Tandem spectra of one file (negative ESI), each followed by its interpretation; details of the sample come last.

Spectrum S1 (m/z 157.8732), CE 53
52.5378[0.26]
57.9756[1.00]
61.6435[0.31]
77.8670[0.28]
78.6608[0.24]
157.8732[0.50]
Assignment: Likely inorganic or metal-containing ion. This scan alone may not settle the call. (p = 0.78). RT 28.0 min.

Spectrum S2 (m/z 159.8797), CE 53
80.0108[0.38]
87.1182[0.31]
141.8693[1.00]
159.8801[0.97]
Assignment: Likely inorganic or metal-containing ion. This scan alone may not settle the call. (p = 0.78). RT 27.7 min.

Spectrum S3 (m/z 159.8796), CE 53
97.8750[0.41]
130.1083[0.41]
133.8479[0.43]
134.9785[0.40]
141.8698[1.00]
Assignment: Likely inorganic or metal-containing ion. (p = 0.65). RT 28.1 min.

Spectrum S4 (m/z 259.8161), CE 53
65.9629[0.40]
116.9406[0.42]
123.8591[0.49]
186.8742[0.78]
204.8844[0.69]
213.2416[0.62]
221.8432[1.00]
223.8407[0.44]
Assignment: Likely inorganic or metal-containing ion. (p = 0.80). RT 28.1 min.

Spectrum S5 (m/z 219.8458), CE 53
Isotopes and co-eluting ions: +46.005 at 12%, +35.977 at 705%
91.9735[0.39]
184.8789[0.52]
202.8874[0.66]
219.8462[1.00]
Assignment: Likely inorganic or metal-containing ion. (p = 0.80). RT 28.4 min.

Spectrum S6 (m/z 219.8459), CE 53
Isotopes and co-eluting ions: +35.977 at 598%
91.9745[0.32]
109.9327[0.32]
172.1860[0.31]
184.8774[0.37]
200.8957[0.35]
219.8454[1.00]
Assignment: Likely inorganic or metal-containing ion. (p = 0.65). RT 28.0 min.

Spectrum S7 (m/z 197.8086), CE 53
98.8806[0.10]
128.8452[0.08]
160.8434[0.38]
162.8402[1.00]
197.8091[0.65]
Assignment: Likely inorganic or metal-containing ion. (p = 0.65). RT 27.9 min.

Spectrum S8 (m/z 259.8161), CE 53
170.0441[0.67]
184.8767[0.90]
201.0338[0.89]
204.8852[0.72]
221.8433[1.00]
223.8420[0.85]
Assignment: Likely inorganic or metal-containing ion. (p = 0.65). RT 27.7 min.

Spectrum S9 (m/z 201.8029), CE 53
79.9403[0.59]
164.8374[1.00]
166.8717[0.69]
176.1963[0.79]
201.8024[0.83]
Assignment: Likely inorganic or metal-containing ion. (p = 0.65). RT 28.5 min.

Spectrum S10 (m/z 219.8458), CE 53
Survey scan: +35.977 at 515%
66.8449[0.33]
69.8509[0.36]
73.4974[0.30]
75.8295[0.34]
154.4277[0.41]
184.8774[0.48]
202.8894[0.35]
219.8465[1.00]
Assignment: Likely inorganic or metal-containing ion. (p = 0.80). RT 27.6 min.

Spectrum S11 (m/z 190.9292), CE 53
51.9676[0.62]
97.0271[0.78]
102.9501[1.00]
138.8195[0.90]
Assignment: Likely inorganic or metal-containing ion. (p = 0.65). RT 27.8 min.

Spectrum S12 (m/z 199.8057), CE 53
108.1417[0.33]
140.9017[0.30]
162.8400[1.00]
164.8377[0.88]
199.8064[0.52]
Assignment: Likely inorganic or metal-containing ion. (p = 0.65). RT 27.8 min.

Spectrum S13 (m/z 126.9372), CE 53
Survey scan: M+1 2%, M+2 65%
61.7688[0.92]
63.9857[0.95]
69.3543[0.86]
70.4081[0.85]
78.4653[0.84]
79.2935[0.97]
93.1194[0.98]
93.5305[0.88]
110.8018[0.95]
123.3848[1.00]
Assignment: Likely inorganic or metal-containing ion. This scan alone may not settle the call. (p = 0.78). RT 28.6 min.

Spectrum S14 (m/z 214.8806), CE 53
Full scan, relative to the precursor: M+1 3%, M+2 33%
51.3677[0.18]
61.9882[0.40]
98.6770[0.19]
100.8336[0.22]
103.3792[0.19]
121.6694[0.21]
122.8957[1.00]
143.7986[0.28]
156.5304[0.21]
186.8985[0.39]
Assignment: Likely inorganic or metal-containing ion. (p = 0.80). RT 27.7 min.

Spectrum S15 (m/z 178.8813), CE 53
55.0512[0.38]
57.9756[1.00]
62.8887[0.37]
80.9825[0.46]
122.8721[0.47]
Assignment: Likely inorganic or metal-containing ion. (p = 0.65). RT 28.6 min.

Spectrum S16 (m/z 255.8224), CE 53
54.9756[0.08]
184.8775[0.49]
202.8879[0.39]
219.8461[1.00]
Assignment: Likely inorganic or metal-containing ion. (p = 0.80). RT 27.9 min.

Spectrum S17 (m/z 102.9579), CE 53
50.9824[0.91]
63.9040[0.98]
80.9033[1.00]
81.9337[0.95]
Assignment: Likely inorganic or metal-containing ion. (p = 0.65) The spectrum may be mixed. RT 28.1 min.

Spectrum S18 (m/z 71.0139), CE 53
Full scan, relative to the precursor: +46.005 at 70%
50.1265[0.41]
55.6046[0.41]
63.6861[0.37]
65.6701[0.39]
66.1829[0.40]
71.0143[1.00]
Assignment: Best ion formula, uncertain: C3H3O2-. This ion alone may not settle the call. Some main peaks are unassigned, so the spectrum may be mixed. RT 28.4 min.

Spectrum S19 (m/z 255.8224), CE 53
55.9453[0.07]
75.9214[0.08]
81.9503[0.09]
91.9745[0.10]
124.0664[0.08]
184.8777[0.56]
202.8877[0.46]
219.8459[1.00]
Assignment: Likely inorganic or metal-containing ion. (p = 0.80). RT 28.3 min.

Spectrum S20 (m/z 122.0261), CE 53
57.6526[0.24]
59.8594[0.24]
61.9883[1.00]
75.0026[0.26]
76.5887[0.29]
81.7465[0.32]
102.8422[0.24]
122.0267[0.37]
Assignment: Likely inorganic or metal-containing ion. This scan alone may not settle the call. (p = 0.78) The spectrum may be mixed. RT 27.7 min.

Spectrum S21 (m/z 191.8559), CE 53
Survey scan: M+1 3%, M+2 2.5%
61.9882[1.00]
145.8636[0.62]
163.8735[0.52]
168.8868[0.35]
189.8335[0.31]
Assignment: Likely inorganic or metal-containing ion. (p = 0.65). RT 27.8 min.

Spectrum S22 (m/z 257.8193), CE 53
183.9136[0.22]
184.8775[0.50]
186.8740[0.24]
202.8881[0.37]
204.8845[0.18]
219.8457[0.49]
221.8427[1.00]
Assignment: Likely inorganic or metal-containing ion. (p = 0.80). RT 28.0 min.

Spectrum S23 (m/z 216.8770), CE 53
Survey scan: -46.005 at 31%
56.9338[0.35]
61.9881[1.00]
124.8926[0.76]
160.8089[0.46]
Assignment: Likely inorganic or metal-containing ion. (p = 0.65). RT 28.1 min.

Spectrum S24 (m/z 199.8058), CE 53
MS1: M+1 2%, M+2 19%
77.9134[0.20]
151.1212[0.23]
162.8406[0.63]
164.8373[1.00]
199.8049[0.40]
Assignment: Likely inorganic or metal-containing ion. (p = 0.65). RT 28.6 min.

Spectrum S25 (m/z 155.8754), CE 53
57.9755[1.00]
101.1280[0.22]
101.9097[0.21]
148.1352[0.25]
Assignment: Likely inorganic or metal-containing ion. (p = 0.65). RT 28.4 min.

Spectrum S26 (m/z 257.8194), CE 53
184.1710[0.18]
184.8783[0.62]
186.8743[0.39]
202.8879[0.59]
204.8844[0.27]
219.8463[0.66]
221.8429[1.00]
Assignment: Likely inorganic or metal-containing ion. (p = 0.80). RT 28.3 min.

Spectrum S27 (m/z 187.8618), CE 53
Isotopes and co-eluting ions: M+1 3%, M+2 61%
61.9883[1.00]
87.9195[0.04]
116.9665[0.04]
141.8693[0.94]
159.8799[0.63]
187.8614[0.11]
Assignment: Likely inorganic or metal-containing ion. (p = 0.80). RT 27.7 min.

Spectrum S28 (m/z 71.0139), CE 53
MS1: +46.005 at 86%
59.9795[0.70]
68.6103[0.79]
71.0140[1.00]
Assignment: Best ion formula, uncertain: C3H3O2-. This ion alone may not settle the call. Some main peaks are unassigned, so the spectrum may be mixed. RT 27.8 min.

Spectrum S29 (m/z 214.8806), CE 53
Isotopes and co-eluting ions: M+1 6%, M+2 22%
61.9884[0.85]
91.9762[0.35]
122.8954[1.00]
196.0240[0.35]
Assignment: Likely inorganic or metal-containing ion. This scan alone may not settle the call. (p = 0.78). RT 28.5 min.

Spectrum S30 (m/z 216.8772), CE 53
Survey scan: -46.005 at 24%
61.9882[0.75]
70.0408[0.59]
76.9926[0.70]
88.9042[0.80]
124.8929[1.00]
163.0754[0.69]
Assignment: Likely inorganic or metal-containing ion. This scan alone may not settle the call. (p = 0.76). RT 27.7 min.

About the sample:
Source: Rattus norvegicus
Mass spectrometer: Thermo Q Exactive Orbitrap
Sample: treatment: fluoxetine; time: 3 weeks treatment; health: control (group housed); material: serum; dose: 15 mg/kg/day; chromatography: HILIC; SeQuant ZIC-HILIC (150 x 2.1mm,5um)
Project: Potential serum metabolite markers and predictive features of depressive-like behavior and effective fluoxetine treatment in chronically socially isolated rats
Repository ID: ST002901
